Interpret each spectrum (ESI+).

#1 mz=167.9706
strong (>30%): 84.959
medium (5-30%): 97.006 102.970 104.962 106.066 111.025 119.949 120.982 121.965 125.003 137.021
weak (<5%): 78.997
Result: Losses from the precursor: CH2O2 to 121.965. tR 0.4 min.

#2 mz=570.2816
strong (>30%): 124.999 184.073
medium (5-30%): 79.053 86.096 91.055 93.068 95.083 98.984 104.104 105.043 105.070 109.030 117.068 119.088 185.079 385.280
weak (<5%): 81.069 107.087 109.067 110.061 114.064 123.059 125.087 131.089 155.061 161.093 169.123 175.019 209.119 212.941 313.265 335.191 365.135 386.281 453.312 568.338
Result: Small ions: 86.096 C5H12N+, 79.053 C6H7+. tR 2.9 min.

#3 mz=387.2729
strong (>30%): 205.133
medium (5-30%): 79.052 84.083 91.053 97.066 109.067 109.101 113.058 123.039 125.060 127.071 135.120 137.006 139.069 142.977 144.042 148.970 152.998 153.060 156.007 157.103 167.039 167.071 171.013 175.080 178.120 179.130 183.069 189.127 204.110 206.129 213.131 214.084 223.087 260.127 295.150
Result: Ion formula C20H36N4NaO2+; adduct and structure open. A better scan would help confirm this. Estimated probability 0.96. tR 2.5 min.
Peak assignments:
  91.053 C7H7+
  109.101 C8H13+
  125.060 C7H9O2+
  179.130 C11H17NO+•
  189.127 C13H17O+
  204.110 C9H15N3NaO+
  205.133 C12H17N2O+
  206.129 C11H16N3O+
  213.131 C7H18N4NaO2+
  214.084 C11H13NNaO2+

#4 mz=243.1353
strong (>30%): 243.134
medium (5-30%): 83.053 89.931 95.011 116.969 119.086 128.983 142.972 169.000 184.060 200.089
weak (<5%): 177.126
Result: Tentative composition C14H20NaO2+. A better scan would help confirm this. tR 3.0 min.

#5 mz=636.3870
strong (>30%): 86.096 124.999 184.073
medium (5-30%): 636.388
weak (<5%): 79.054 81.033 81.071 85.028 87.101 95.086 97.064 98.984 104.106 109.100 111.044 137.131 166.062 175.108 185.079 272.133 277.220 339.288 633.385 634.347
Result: Tentative composition C31H59NO10P+. tR 3.0 min.
Peak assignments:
  86.096 C5H12N+
  98.984 H4O4P+
  636.388 precursor

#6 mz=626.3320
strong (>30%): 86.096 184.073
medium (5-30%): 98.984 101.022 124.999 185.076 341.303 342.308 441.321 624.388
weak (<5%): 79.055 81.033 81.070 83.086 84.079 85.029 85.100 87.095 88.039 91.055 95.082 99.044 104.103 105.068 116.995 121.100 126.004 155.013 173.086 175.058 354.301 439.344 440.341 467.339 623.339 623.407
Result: Tentatively the lipid PS 22:1;O2 (C28H52NO12P, [M+H]+). Estimated probability 0.69. tR 3.2 min.
Peak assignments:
  81.033 C5H5O+
  86.096 C5H12N+
  98.984 H4O4P+
  341.303 C21H41O3+
  441.321 C25H45O6+

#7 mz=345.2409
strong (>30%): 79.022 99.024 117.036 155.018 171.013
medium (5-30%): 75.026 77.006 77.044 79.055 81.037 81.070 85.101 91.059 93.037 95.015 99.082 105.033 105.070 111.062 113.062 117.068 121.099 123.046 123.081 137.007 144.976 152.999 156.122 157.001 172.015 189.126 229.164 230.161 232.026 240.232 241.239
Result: Tentative composition C22H33O3+. A better scan would help confirm this. Much of the strong signal is not assigned to this ion. tR 2.6 min.

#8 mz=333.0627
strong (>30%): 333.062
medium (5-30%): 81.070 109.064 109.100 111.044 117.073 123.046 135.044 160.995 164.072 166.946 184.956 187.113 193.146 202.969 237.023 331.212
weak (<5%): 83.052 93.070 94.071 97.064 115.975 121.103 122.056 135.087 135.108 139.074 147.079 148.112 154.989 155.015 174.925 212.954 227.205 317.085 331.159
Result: Tentative composition C12H14N4NaO4S+. This ion alone may not settle the call. tR 2.4 min.

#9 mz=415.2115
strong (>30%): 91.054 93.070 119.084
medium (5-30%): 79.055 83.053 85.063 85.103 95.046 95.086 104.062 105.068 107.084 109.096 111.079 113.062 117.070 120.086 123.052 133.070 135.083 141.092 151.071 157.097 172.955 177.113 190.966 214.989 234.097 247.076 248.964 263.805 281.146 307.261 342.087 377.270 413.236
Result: Ion formula C24H31O6+; adduct and structure open. A better scan would help confirm this. tR 2.8 min.

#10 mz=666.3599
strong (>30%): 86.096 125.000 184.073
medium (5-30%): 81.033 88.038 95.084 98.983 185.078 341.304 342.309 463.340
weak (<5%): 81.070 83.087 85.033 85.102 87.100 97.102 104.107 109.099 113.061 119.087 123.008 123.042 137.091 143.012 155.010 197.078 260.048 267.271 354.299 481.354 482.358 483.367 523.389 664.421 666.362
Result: Tentatively the lipid PS 25:2;O2 (C31H56NO12P, [M+H]+). Estimated probability 0.86. tR 3.2 min.
Peak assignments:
  81.033 C5H5O+
  85.102 C6H13+
  86.096 C5H12N+
  88.038 C3H6NO2+
  95.084 C7H11+
  98.983 H4O4P+
  104.107 C5H14NO+
  155.010 C3H8O5P+
  341.304 C21H41O3+
  463.340 C28H47O5+
  666.362 precursor

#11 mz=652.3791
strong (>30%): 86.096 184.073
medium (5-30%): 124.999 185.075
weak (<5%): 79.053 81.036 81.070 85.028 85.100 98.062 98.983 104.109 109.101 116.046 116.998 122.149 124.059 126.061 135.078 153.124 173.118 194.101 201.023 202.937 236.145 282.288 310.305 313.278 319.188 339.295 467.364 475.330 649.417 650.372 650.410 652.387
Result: Tentative composition C31H59NO11P+. tR 3.0 min.
Peak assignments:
  86.096 C5H12N+

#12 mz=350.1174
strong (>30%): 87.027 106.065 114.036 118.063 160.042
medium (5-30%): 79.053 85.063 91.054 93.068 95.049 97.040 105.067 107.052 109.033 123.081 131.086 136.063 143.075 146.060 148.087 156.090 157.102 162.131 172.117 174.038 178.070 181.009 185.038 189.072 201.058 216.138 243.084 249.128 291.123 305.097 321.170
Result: Tentatively Ampicillin, CC1(C)SC2C(NC(=O)C(N)c3ccccc3)C(=O)N2C1C(=O)O or a related isomer (C16H19N3O4S, [M+H]+). Likely class: Lactams. Estimated probability 0.61. tR 2.4 min.
Structure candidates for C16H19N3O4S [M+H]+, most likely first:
  Ampicillin, CC1(C)SC2C(NC(=O)C(N)c3ccccc3)C(=O)N2C1C(=O)O: 61%
  CC1(C(=O)O)CSC2C(NC(=O)C(N)c3ccccc3)C(=O)N2C1: 3%
  other: 36%
Peak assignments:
  87.027 C4H7S+
  91.054 C7H7+
  95.049 C6H7O+
  97.040 C4H5N2O+
  106.065 C7H8N+
  107.052 C4H11OS+
  114.036 C5H8NS+
  136.063 C7H8N2O+•
  146.060 C9H8NO+
  148.087 C10H12O+•
  160.042 C6H10NO2S+
  189.072 C12H13S+
  216.138 C14H18NO+

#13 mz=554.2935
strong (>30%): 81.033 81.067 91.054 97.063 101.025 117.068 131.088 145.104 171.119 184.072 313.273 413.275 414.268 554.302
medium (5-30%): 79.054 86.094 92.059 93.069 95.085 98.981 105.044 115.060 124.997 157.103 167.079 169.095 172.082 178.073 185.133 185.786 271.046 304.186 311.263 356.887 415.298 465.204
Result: Small ions: 105.044 C6H5N2+, 95.085 C7H11+, 93.069 C7H9+, 91.054 C7H7+, 81.033 C5H5O+, 79.054 C6H7+. Often a marker: 91.054 (benzyl or tropylium); isomers are possible. tR 3.0 min.

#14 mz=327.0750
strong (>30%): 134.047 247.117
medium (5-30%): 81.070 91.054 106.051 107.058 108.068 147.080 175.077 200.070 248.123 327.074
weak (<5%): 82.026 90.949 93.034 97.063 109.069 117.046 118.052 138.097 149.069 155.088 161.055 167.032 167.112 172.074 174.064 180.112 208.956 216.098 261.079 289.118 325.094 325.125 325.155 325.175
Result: Losses from the precursor: SO3 to 247.117. Small ions: 91.054 C7H7+, 81.070 C6H9+. tR 2.3 min.

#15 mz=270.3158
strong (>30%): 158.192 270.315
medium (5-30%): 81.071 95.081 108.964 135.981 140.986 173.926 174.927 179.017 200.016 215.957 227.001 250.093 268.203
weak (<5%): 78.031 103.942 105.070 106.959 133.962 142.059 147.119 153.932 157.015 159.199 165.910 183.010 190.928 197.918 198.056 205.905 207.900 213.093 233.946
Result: Tentative composition C18H40N+. tR 2.9 min.

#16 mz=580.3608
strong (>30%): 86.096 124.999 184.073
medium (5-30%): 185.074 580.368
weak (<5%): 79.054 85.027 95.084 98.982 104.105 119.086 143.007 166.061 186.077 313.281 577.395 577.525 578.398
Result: Ion C28H55NO9P+, likely [M+H]+ of C28H54NO9P; structure open. Likely class: Glycerophospholipids. Estimated probability 0.93. tR 3.0 min.
Peak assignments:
  86.096 C5H12N+

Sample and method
MS platform: maXis
This injection: run type: blank
Title: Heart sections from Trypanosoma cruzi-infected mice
